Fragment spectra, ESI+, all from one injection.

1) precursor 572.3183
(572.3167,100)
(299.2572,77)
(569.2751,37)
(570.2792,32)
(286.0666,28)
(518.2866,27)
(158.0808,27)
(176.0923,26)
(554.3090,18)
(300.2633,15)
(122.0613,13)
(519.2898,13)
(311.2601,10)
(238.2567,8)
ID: Precursor loses H2O to 554.3090, 3 H2O to 518.2866. It comes off at 406 s.

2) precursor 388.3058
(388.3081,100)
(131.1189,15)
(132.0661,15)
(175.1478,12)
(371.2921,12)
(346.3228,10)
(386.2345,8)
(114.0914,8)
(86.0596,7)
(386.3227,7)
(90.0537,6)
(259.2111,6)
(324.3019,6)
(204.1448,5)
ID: Best ion formula, uncertain: C21H42NO5+. It comes off at 393 s.

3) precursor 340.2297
(136.0430,100) C4H10NO2S+
(81.0694,98) C6H9+
(338.2381,53)
(137.1317,42) C10H17+
(95.0876,40)
(121.1025,25)
(123.1170,23) C9H15+
(205.1958,22) C15H25+
(79.0527,21)
(135.1161,18) C10H15+
(338.2830,17)
(96.0923,17)
(189.1618,16)
(321.2881,15)
ID: C19H34NO2S+; most likely C19H33NO2S as [M+H]+. No structure assigned. It comes off at 394 s.
Possible structures for C19H33NO2S [M+H]+ (probability): S-[(2E,6E)-farnesyl]-cysteine methyl ester, COC(=O)C(N)CSCC=C(C)CCC=C(C)CCC=C(C)C 0.20; CC(C)=CCCC(C)=CCCC(C)=CCSCCC(N)C(=O)O 0.03; something else 0.77

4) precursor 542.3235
(184.0733,100) C5H15NO4P+
(542.3232,45) C28H49NO7P+ (precursor)
(185.0766,6)
(124.9991,5) C2H6O4P+
ID: Ion formula C28H49NO7P+; adduct and structure open. Likely class: Glycerophospholipids. It comes off at 403 s.

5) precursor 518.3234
(184.0734,100) C5H15NO4P+
(518.3232,47) C26H49NO7P+ (precursor)
(185.0768,8)
(125.0004,6) C2H6O4P+
(86.0961,2)
ID: Likely the lipid LPC 18:3 (C26H48NO7P, [M+H]+). It comes off at 400 s.

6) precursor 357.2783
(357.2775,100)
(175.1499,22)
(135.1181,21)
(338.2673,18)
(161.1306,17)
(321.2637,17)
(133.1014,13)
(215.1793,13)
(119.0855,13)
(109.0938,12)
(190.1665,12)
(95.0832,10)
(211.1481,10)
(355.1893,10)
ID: Best ion formula, uncertain: C24H37O2+. It comes off at 397 s.

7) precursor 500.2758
(500.2766,100) C25H43NO7P+ (precursor)
(359.2589,65) C23H35O3+
(482.2675,22) C25H41NO6P+ loss of H2O
(497.3193,15)
(498.3356,13)
(328.2709,12)
(498.2552,11)
(360.2598,11)
(184.0737,10) C5H15NO4P+
(95.0864,7) C7H11+
(97.0628,6)
(91.0532,6)
(131.0879,6)
(483.2649,6)
ID: Best ion formula, uncertain: C25H43NO7P+. Likely class: Glycerophospholipids. It comes off at 406 s.

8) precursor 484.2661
(299.2567,100) C18H35O3+
(184.0723,84) C9H12O4+•
(482.3281,40)
(88.0377,21)
(481.3247,19)
(466.2519,18)
(155.0114,17) C3H8O5P+
(106.0463,15)
(379.2277,15)
(149.0973,15)
(300.2637,13)
(481.3801,12)
(124.9961,8)
(312.2560,8)
ID: Likely the lipid LPS 15:0 (C21H42NO9P, [M+H]+). This scan alone may not settle the call. It comes off at 408 s.

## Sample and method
Sample origin: Mus musculus
Acquired on: maXis
This injection: method: reverse phase C18, ESI positive, maXis Impact HD; strain: FVB; treatment: normal chow diet; antibiotics: none; health: TGFbrko; time: 2-3 months; material: feces; extract: ethanol-water (9:1)
Title: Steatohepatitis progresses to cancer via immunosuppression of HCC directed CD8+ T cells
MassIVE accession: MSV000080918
